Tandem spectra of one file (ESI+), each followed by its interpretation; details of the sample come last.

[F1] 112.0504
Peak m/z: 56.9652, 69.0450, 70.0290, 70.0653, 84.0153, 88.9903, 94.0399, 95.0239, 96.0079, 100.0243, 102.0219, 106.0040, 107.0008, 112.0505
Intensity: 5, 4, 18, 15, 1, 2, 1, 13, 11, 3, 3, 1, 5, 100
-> Likely formula C4H5N3O ([M+H]+, ion C4H6N3O+). Eluted at 23 s.

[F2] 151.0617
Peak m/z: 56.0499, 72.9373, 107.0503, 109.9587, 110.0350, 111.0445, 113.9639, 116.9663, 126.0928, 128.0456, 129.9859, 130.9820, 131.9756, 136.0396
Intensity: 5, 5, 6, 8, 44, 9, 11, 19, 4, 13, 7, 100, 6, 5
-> Tentative composition C6H7N4O+. The call may need more than this one scan. Some main peaks are unassigned, so the spectrum may be mixed. Eluted at 53 s.

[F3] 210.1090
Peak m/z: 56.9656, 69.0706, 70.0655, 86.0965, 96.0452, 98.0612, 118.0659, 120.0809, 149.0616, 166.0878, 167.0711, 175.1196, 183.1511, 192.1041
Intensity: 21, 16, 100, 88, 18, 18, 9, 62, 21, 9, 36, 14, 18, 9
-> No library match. Formula: undetermined. Small ions: 86.0965 C5H12N+, 70.0655 C4H8N+, 69.0706 C5H9+. Often a marker: 86.0965 (leucine or isoleucine immonium), 70.0655 (proline immonium); isomers are possible. Eluted at 83 s.

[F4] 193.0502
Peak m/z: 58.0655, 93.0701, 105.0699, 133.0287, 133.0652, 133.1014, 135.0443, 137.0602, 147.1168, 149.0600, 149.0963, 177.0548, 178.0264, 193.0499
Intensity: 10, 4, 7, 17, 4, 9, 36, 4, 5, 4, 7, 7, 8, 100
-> Tentative composition C10H9O4+. Eluted at 148 s.

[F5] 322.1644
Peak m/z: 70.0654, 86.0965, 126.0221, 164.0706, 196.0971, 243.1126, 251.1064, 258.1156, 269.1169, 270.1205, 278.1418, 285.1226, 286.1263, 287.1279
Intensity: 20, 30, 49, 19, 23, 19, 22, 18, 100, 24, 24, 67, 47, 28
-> Tentative composition C17H24NO5+. Eluted at 163 s.

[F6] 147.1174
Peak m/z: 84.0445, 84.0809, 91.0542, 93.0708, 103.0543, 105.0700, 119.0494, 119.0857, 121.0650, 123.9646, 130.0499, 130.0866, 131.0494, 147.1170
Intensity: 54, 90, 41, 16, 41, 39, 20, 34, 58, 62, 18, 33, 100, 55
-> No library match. Formula: undetermined. Precursor loses C2H4 to 119.0857, C3H6 to 105.0700, C4H8 to 91.0542. Small ions: 119.0857 C9H11+, 105.0700 C8H9+, 103.0543 C8H7+, 93.0708 C7H9+, 91.0542 C7H7+. Often a marker: 91.0542 (benzyl or tropylium); isomers are possible. Eluted at 175 s.

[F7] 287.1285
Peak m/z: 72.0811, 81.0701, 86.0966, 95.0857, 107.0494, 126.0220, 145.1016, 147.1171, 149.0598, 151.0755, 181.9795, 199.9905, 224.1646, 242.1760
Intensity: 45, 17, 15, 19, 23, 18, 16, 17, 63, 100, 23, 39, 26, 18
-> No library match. Formula: undetermined. Small ions: 147.1171 C11H15+, 145.1016 C11H13+, 95.0857 C7H11+, 81.0701 C6H9+, 72.0811 C4H10N+. Eluted at 187 s.

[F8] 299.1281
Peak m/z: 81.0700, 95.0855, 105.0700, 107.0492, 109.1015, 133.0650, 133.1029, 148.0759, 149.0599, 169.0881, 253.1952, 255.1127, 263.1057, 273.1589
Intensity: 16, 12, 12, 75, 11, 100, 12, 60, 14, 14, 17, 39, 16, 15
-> Assigned ions: 133.0650 C9H9O+, 107.0492 C7H7O+, 81.0700 C6H9+. Likely Enterolactone, O=C1OCC(Cc2cccc(O)c2)C1Cc1cccc(O)c1 (C18H18O4, [M+H]+). Eluted at 189 s.
Structure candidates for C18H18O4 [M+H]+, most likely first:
- Enterolactone, O=C1OCC(Cc2cccc(O)c2)C1Cc1cccc(O)c1 (0.80)
- 3,4-bis[(4-hydroxyphenyl)methyl]oxolan-2-one, O=C1OCC(Cc2ccc(O)cc2)C1Cc1ccc(O)cc1 (0.03)
- not listed (0.17)

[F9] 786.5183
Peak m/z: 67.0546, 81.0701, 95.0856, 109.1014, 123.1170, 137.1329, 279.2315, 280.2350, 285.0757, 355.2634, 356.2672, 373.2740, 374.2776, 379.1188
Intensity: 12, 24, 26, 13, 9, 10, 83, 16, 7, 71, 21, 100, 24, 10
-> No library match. Formula: undetermined. Small ions: 137.1329 C10H17+, 109.1014 C8H13+, 95.0856 C7H11+, 81.0701 C6H9+, 67.0546 C5H7+. Eluted at 260 s.

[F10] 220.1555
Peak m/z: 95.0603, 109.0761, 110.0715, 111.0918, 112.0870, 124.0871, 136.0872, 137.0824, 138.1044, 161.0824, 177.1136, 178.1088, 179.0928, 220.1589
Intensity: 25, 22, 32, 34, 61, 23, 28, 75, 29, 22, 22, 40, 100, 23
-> Fragment formulas: 178.1088 C8H12N5+, 137.0824 C6H9N4+, 112.0870 C5H10N3+, 111.0918 C6H11N2+. Tentative composition C11H18N5+. Eluted at 419 s.

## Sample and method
Sample origin: Mus musculus
Mass spectrometer: Q-Exactive
Preparation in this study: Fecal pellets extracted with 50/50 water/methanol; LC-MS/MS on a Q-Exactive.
Cage: 5
Dose: 6 weeks
Medium: high-fat diet
Genotype: LDLR knockout
Extract: 50/50 water/methanol
Time: collection 10
Setting: In chamber
Latitude and longitude as deposited: 32.84 N, 117.26 W
Treatment: intermittent hypoxia (IHH)
Material: feces
Dataset: Mouse Fecal Metabolites
